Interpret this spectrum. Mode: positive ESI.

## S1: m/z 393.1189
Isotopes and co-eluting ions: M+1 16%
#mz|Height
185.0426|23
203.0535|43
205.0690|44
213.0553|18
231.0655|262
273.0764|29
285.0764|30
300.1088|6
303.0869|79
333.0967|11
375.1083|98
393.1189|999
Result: Neutral losses: H2O to 375.1083, C6H10O5 to 231.0655. tR 0.4 min. CE 30.

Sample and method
Source: Homo sapiens
Instrument: Thermo Q Exactive Plus Orbitrap
Method: CSH, positive mode
Time: time point 5
Material: jejunum lumen supernatant
This injection: factor: Time point 5
Study: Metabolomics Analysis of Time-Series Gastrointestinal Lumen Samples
